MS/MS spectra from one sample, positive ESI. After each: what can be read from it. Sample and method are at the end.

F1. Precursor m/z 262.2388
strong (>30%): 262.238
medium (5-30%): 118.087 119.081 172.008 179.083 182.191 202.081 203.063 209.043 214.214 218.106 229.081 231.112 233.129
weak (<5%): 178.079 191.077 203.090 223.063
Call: Best ion formula, uncertain: C14H32NO3+. A better scan would help confirm this. Eluted at 4.2 min.

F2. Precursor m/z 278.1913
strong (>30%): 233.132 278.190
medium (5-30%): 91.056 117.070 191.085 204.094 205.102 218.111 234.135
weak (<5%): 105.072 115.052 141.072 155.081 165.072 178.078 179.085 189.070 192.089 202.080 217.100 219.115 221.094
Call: Best ion formula, uncertain: C20H24N+. A better scan would help confirm this. Eluted at 4.1 min.

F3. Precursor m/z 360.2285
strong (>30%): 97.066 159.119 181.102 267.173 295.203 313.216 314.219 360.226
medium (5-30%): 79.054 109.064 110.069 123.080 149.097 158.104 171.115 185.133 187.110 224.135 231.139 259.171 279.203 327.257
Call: Low-mass fragments fit 79.054 C6H7+. No formula scored well. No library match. Eluted at 4.3 min.

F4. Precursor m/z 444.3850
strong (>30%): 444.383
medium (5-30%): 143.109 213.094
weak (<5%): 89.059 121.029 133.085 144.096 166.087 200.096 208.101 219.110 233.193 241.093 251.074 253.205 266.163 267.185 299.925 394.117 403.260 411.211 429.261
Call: Low-mass fragments fit 89.059 C4H9O2+. Possible markers: 89.059 (polyethylene glycol unit). No formula scored well. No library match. Eluted at 4.2 min.

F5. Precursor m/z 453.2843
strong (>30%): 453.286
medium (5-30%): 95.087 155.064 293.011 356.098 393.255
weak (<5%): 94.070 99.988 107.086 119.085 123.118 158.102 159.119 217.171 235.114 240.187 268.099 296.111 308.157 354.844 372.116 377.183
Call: Best ion formula, uncertain: C25H41O7+. Eluted at 4.3 min.

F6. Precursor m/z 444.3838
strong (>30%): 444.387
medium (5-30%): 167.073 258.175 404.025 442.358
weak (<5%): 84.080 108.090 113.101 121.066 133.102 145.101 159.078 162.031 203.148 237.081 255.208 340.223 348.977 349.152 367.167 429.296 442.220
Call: Low-mass fragments fit 145.101 C11H13+, 84.080 C5H10N+. Possible markers: 84.080 (lysine or pipecolate immonium). No formula scored well. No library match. Eluted at 4.2 min.

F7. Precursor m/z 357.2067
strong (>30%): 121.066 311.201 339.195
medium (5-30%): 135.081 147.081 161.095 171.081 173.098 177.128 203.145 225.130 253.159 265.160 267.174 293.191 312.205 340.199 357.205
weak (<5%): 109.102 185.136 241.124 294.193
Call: Tentatively vamorolone, CC1CC2C3CCC4=CC(=O)C=CC4(C)C3=CCC2(C)C1(O)C(=O)CO (C22H28O4, [M+H]+). A better scan would help confirm this. Eluted at 4.1 min.
Annotated peaks: 109.102: C8H13+; 147.081: C10H11O+; 161.095: C11H13O+; 177.128: C12H17O+; 253.159: C18H21O+; 267.174: C19H23O+ (loss of C3H6O3); 311.201: C21H27O2+ (loss of CH2O2); 339.195: C22H27O3+ (loss of H2O); 357.205: C22H29O4+ precursor
Ranked candidates for C22H28O4 [M+H]+: 57% vamorolone, CC1CC2C3CCC4=CC(=O)C=CC4(C)C3=CCC2(C)C1(O)C(=O)CO; 8% CC1CC2C3CCC4=CC(=O)C=CC4(C)C34OC4CC2(C)C1C(=O)CO; 35% none of these

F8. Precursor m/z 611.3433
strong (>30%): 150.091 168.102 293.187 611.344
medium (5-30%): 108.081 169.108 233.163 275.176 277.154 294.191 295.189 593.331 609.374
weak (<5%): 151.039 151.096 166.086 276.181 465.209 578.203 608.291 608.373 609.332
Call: Ion C33H47N4O7+, likely [M+H]+ of C33H46N4O7; structure open. A better scan would help confirm this. Eluted at 4.2 min.
Annotated peaks: 108.081: C7H10N+; 150.091: C9H12NO+; 166.086: C9H12NO2+; 168.102: C9H14NO2+; 233.163: C14H21N2O+; 275.176: C16H23N2O2+; 277.154: C15H21N2O3+; 593.331: C33H45N4O6+ (loss of H2O); 611.344: C33H47N4O7+ precursor

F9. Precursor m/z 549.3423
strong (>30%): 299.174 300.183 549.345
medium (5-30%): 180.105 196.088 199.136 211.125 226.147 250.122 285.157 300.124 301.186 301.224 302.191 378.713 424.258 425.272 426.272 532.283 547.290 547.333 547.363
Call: Ion C32H45N4O4+, likely [M+H]+ of C32H44N4O4; structure open. Likely class: Tetrapyrroles and derivatives. A better scan would help confirm this. Eluted at 4.1 min.
Annotated peaks: 199.136: C14H17N+•; 250.122: C17H16NO+; 285.157: C12H21N4O4+; 299.174: C18H23N2O2+; 300.124: C17H18NO4+; 300.183: C18H24N2O2+•; 424.258: C25H34N3O3+; 425.272: C30H35NO+•; 426.272: C25H36N3O3+; 549.345: C32H45N4O4+ precursor

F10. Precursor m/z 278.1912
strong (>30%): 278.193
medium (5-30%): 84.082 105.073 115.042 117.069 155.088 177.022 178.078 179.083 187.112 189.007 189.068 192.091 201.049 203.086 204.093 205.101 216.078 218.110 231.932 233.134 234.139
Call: Neutral losses: C2H7N to 233.134. Low-mass fragments fit 117.069 C9H9+. No formula scored well. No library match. Eluted at 4.1 min.

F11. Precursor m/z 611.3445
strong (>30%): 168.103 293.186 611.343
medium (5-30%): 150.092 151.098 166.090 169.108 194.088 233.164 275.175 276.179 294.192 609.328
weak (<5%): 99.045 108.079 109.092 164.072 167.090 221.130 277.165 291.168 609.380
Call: Ion C33H47N4O7+, likely [M+H]+ of C33H46N4O7; structure open. Likely class: Tetrapyrroles and derivatives. A better scan would help confirm this. Eluted at 4.2 min.
Annotated peaks: 150.092: C9H12NO+; 233.164: C14H21N2O+; 275.175: C16H23N2O2+; 291.168: C16H23N2O3+; 293.186: C16H25N2O3+; 611.343: C33H47N4O7+ precursor

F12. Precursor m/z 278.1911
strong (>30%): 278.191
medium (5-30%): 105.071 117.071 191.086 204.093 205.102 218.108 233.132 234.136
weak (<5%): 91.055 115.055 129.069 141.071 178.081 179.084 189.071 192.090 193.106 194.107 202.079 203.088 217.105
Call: Best ion formula, uncertain: C20H24N+. A better scan would help confirm this. Eluted at 4.2 min.
Annotated peaks: 115.055: C9H7+; 117.071: C9H9+; 129.069: C10H9+; 179.084: C14H11+ (loss of C6H13N); 191.086: C15H11+ (loss of C5H13N); 204.093: C16H12+•; 205.102: C16H13+ (loss of C4H11N); 218.108: C17H14+•; 233.132: C18H17+ (loss of C2H7N); 278.191: C20H24N+ precursor

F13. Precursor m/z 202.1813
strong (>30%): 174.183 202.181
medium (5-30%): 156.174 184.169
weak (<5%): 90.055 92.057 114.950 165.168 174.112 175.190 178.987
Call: The ion is C11H24NO2+. A better scan would help confirm this. Eluted at 4.3 min.

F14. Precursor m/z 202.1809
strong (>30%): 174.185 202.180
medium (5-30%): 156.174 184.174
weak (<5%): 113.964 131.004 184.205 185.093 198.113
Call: Ion C11H24NO2+, likely [M+H]+ of C11H23NO2; structure open. A better scan would help confirm this. Eluted at 4.3 min.
Annotated peaks: 156.174: C10H22N+ (loss of CH2O2); 174.185: C10H24NO+ (loss of CO); 202.180: C11H24NO2+ precursor

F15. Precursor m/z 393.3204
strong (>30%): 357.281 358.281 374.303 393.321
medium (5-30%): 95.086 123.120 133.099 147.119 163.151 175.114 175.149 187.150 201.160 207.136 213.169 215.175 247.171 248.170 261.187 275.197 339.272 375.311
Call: Neutral losses: H2O + NH3 to 358.281. Low-mass fragments fit 95.086 C7H11+. No formula scored well. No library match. Eluted at 4.4 min.

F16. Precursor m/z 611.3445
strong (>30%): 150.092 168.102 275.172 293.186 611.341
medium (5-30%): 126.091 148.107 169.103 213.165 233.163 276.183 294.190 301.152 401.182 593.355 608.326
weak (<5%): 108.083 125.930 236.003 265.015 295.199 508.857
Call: Ion C33H47N4O7+, likely [M+H]+ of C33H46N4O7; structure open. A better scan would help confirm this. Eluted at 4.2 min.
Annotated peaks: 126.091: C7H12NO+; 148.107: C5H14N3O2+; 168.102: C9H14NO2+; 233.163: C14H21N2O+; 275.172: C11H23N4O4+; 293.186: C16H25N2O3+; 401.182: C20H25N4O5+

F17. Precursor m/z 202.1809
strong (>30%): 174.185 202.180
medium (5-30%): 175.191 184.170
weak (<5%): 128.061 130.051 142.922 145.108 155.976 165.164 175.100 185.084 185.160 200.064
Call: Ion C11H24NO2+, likely [M+H]+ of C11H23NO2; structure open. A better scan would help confirm this. Eluted at 4.4 min.
Annotated peaks: 174.185: C10H24NO+ (loss of CO); 184.170: C11H22NO+ (loss of H2O); 202.180: C11H24NO2+ precursor

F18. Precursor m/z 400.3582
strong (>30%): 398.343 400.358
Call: The ion is C27H46NO+. A better scan would help confirm this. Eluted at 4.4 min.

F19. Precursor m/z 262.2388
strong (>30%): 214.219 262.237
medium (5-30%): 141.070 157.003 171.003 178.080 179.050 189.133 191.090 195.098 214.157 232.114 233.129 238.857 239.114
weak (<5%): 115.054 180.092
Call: Best ion formula, uncertain: C14H32NO3+. A better scan would help confirm this. Eluted at 4.2 min.

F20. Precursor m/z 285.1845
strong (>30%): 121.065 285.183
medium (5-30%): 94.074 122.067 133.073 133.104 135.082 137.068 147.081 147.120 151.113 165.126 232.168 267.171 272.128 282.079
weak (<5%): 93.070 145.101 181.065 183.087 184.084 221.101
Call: Tentatively Androsta-1,4-Dien-3,17-Dione, CC12C=CC(=O)C=C1CCC1C2CCC2(C)C(=O)CCC12 or a related isomer (C19H24O2, [M+H]+). A better scan would help confirm this. Eluted at 4.4 min.
Annotated peaks: 93.070: C7H9+; 121.065: C8H9O+; 145.101: C11H13+; 147.081: C10H11O+; 285.183: C19H25O2+ precursor
Ranked candidates: 31% Androsta-1,4-Dien-3,17-Dione, CC12C=CC(=O)C=C1CCC1C2CCC2(C)C(=O)CCC12 as [M+H]+; 14% CC12C=CC(=O)C=C1CCC1C2CCC2(C)C(O)CCC12O as [M+H-H2O]+; 13% CC12CCC3C(CCC4=CC(=O)C=CC43C)C1CC(=O)C2 as [M+H]+; 4% CC12C=CC(=O)C=C1CCC1C2CCC2(C)C(O)CC(O)C12 as [M+H-H2O]+ (in silico); 38% none of these

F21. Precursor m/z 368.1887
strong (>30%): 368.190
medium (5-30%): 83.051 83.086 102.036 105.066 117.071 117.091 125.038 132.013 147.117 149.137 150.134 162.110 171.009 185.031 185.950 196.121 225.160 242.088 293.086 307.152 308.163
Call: Best ion formula, uncertain: C19H30NO4S+. A better scan would help confirm this. Eluted at 4.4 min.

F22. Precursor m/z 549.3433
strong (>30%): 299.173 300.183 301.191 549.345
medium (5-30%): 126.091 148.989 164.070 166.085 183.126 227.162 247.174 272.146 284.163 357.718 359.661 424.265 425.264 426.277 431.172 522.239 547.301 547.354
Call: Ion C32H45N4O4+, likely [M+H]+ of C32H44N4O4; structure open. Likely class: Tetrapyrroles and derivatives. A better scan would help confirm this. Eluted at 4.1 min.
Annotated peaks: 126.091: C7H12NO+; 164.070: C9H10NO2+; 166.085: C9H12NO2+; 272.146: C11H20N4O4+•; 284.163: C18H22NO2+; 300.183: C18H24N2O2+•; 301.191: C18H25N2O2+; 424.265: C30H34NO+; 425.264: C25H35N3O3+•; 549.345: C32H45N4O4+ precursor

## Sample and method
Organism: Homo sapiens
Acquired on: maXis
Study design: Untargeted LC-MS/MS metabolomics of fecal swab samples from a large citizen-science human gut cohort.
Clinical group: unhealthy (not otherwise specified)
Extract: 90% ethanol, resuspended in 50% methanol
Material: feces
Dataset: AmericanGut3K dataset
Keywords: Fecal
MassIVE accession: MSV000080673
